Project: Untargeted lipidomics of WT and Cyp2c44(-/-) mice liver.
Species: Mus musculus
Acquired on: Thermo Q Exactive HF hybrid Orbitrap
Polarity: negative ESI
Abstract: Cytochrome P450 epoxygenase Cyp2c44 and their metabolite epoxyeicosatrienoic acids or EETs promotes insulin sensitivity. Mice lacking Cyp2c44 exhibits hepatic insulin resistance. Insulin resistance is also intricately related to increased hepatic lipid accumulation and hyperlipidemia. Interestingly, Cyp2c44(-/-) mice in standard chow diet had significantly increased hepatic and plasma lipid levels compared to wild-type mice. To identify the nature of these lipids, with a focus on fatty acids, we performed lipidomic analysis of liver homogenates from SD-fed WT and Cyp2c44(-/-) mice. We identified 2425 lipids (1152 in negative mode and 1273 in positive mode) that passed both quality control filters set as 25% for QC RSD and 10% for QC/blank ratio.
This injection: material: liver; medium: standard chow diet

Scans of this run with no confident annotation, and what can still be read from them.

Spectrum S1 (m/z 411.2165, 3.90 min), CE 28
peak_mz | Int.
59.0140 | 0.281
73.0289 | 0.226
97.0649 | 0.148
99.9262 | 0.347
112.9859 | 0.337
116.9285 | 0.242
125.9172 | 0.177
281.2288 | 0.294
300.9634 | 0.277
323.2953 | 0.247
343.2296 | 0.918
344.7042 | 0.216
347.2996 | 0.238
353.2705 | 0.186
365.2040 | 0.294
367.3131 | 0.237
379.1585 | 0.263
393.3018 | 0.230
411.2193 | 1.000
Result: Ion formula probably C23H30F3O3-. This ion alone may not settle the call. The spectrum may be mixed.

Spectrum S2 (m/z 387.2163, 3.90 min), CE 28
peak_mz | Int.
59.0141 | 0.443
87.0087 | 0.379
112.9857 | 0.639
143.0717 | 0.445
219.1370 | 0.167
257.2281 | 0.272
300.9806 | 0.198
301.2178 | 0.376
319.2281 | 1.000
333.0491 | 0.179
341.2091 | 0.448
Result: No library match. Formula: undetermined. Fragments with one fitting formula: 143.0717 C7H11O3-, 87.0087 C3H3O3-, 59.0141 C2H3O2-. The spectrum may be mixed.

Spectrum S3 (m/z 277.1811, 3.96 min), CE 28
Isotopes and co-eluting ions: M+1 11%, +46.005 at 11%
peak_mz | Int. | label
233.1915 | 0.652 | C16H25O- (loss of CO2)
277.1808 | 1.000 | C17H25O3- precursor
Result: Ion C17H25O3-, likely [M-H]- of C17H26O3; structure open.
Chance of each structure for C17H26O3 [M-H]-: CC1(C)CCCC2(C)C1CCC1(C)OC(=O)C(=CO)C12 (0.08); CC1CCC(C(C)C)C(C2(C(=O)O)CC=CC=C2O)C1 (0.03); other (0.89)

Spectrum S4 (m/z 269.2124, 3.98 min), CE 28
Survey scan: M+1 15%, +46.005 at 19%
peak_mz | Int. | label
57.0347 | 0.057 | C3H5O-
59.0141 | 0.052 | C2H3O2-
68.9027 | 0.025 | 
73.0289 | 0.036 | C3H5O2-
87.0088 | 0.035 | C3H3O3-
97.0657 | 0.027 | C6H9O-
225.1845 | 0.030 | 
225.2225 | 0.041 | C15H29O- (loss of CO2)
251.1635 | 0.031 | 
269.2121 | 1.000 | C16H29O3- precursor
Result: Ion formula probably C16H29O3-.

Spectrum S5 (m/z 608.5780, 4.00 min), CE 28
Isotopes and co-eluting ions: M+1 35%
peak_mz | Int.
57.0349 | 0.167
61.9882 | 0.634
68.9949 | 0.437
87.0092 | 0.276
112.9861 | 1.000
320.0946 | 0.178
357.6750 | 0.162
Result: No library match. Formula: undetermined. Fragments with one fitting formula: 87.0092 C3H3O3-, 57.0349 C3H5O-.

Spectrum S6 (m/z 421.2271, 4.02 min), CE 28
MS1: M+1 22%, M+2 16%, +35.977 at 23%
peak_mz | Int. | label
80.9650 | 1.000 | HO3S-
421.2277 | 0.498 | C20H37O7S- precursor
Result: [M-H]- of C20H38O7S; best candidate, uncertain: Docusate, CCCCC(CC)COC(=O)CC(C(=O)OCC(CC)CCCC)S(=O)(=O)O.
Chance of each structure for C20H38O7S [M-H]-: Docusate, CCCCC(CC)COC(=O)CC(C(=O)OCC(CC)CCCC)S(=O)(=O)O (0.61); 1,4-dioctoxy-1,4-dioxobutane-2-sulfonic acid, CCCCCCCCOC(=O)CC(C(=O)OCCCCCCCC)S(=O)(=O)O (0.08); other (0.31)

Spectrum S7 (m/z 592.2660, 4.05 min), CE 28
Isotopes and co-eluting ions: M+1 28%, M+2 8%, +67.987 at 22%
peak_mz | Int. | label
59.0142 | 0.076 | C2H3O2-
61.9882 | 0.121 | 
78.9587 | 0.043 | O3P-
112.9862 | 0.068 | C2H2NaO4-
140.0128 | 0.049 | 
196.0387 | 0.073 | 
214.0492 | 0.081 | 
229.1962 | 0.047 | C17H25-
283.2433 | 0.295 | C21H31-
300.9423 | 0.056 | 
300.9844 | 0.065 | 
327.2335 | 0.629 | C22H31O2-
524.2791 | 1.000 | C27H43NO7P- (loss of CHNaO2)
525.2806 | 0.133 | 
592.2633 | 0.196 | C28H44NNaO9P- precursor
Result: Ion formula probably C28H44NNaO9P-. This ion alone may not settle the call.

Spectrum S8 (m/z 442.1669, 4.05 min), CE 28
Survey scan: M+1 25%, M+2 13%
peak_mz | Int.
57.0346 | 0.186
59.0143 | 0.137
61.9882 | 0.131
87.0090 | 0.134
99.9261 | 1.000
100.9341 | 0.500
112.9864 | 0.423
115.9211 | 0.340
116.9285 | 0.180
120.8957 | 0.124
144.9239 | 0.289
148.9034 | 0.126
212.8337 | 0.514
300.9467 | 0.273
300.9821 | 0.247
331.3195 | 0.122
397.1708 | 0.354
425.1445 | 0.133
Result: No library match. Formula: undetermined. Fragments with one fitting formula: 87.0090 C3H3O3-, 59.0143 C2H3O2-, 57.0346 C3H5O-.

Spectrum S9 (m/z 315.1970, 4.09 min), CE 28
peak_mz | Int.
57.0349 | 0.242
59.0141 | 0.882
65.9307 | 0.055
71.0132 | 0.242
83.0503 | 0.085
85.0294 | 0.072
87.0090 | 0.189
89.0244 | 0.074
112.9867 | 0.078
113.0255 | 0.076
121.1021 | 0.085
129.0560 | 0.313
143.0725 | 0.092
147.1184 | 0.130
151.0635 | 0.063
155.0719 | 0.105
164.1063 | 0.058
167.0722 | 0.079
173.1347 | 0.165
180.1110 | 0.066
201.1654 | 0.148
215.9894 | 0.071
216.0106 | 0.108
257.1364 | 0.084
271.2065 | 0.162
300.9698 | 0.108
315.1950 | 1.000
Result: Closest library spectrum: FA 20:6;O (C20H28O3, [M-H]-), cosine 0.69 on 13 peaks; too weak to name it. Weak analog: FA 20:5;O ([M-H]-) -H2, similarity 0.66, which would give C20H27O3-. Candidate ion formulas, none certain: C20H27O3- 0.79. If right, neutral C20H28O3, [M-H]-. Assuming C20H27O3-: fragments: 271.2065 C19H27O-, 201.1654 C15H21-, 173.1347 C13H17-, 167.0722 C9H11O3-, 155.0719 C8H11O3-, 147.1184 C11H15-, 143.0725 C7H11O3-, 129.0560 C6H9O3-, 121.1021 C9H13-, 113.0255 C5H5O3-, 89.0244 C3H5O3-, 87.0090 C3H3O3-, 85.0294 C4H5O2-, 83.0503 C5H7O-, 71.0132 C3H3O2-, 59.0141 C2H3O2-, 57.0349 C3H5O-. The spectrum may be mixed.

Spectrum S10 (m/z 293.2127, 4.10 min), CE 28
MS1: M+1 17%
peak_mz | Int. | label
57.0345 | 0.007 | C3H5O-
96.9605 | 0.011 | 
116.9291 | 0.008 | 
125.0977 | 0.015 | C8H13O-
141.1278 | 0.009 | C9H17O-
149.0969 | 0.012 | C10H13O-
185.1182 | 0.072 | C10H17O3-
188.9149 | 0.008 | 
193.1618 | 0.013 | 
197.1193 | 0.013 | C11H17O3- (loss of C7H12)
214.9143 | 0.013 | 
214.9343 | 0.009 | 
221.1549 | 0.021 | C14H21O2- (loss of C4H8O)
236.1042 | 0.017 | 
249.2212 | 0.009 | 
255.0492 | 0.007 | 
259.1241 | 0.007 | 
275.2031 | 0.009 | C18H27O2- (loss of H2O)
293.2128 | 1.000 | C18H29O3- precursor
Result: A weak lead: FA 18:3;O, C18H30O3, [M-H]-. This scan alone may not settle the call.

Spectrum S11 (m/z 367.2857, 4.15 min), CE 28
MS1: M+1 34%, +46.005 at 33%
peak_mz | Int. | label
57.0348 | 0.035 | C3H5O-
59.0142 | 0.069 | C2H3O2-
108.9308 | 0.027 | 
112.9863 | 0.041 | 
114.0566 | 0.028 | 
185.1206 | 0.025 | 
200.9117 | 0.028 | 
290.0452 | 0.025 | 
305.2853 | 0.038 | C21H37O- (loss of CH2O3)
323.2591 | 0.049 | C20H35O3- (loss of C2H4O)
323.2977 | 0.189 | 
325.2759 | 0.154 | C20H37O3- (loss of C2H2O)
349.2758 | 0.087 | C22H37O3- (loss of H2O)
367.2876 | 1.000 | C22H39O4- precursor
Result: The ion is C22H39O4-.

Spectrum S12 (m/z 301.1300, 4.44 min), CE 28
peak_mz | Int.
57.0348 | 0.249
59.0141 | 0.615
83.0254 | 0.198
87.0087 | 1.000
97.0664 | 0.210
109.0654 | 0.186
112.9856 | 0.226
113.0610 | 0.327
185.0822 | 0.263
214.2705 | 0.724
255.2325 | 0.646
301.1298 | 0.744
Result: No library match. Formula: undetermined. Fragments with one fitting formula: 113.0610 C6H9O2-, 97.0664 C6H9O-, 87.0087 C3H3O3-, 83.0254 C3H3N2O-, 59.0141 C2H3O2-, 57.0348 C3H5O-. The spectrum may be mixed.

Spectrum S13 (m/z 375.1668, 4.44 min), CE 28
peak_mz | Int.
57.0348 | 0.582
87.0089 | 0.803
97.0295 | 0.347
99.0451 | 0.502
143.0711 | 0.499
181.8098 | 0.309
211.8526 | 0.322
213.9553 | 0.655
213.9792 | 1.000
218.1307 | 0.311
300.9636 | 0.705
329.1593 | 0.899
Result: Ion formula probably C17H27O9-. The spectrum may be mixed.

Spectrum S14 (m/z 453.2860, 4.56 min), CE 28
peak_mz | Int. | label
50.9897 | 0.069 | 
53.9161 | 0.077 | 
57.0349 | 0.215 | C3H5O-
59.0141 | 0.205 | C2H3O2-
68.9948 | 0.098 | 
72.0034 | 0.075 | 
75.0083 | 0.619 | C2H3O3-
85.0295 | 0.497 | C4H5O2-
87.0089 | 0.213 | C3H3O3-
97.0662 | 0.090 | C6H9O-
112.9862 | 0.256 | 
113.0249 | 0.148 | C5H5O3-
116.0440 | 0.069 | 
300.9583 | 0.144 | 
367.2856 | 0.154 | C22H39O4- (loss of C3H2O3)
374.9847 | 0.085 | 
391.3203 | 0.107 | 
395.3175 | 0.103 | 
407.3599 | 0.123 | 
453.2878 | 1.000 | C25H41O7- precursor
Result: Ion formula probably C25H41O7-. The spectrum may be mixed.

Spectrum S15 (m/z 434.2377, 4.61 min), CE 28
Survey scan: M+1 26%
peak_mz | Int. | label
79.9571 | 0.198 | 
124.0077 | 1.000 | C2H6NO3S-
434.2376 | 0.926 | C24H36NO4S- precursor
Result: Ion formula probably C24H36NO4S-.

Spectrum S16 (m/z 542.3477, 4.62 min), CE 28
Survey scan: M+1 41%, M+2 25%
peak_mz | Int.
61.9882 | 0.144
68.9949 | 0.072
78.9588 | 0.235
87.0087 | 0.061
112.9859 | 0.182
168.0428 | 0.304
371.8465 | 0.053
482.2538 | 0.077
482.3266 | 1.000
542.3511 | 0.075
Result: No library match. Candidate ion formulas, none certain: C25H53NO9P- 0.63. Assuming C25H53NO9P-: fragments: 482.3266 C23H49NO7P-, 168.0428 C4H11NO4P-, 87.0087 C3H3O3-, 78.9588 O3P-. Precursor loses C2H4O2 to 482.3266.
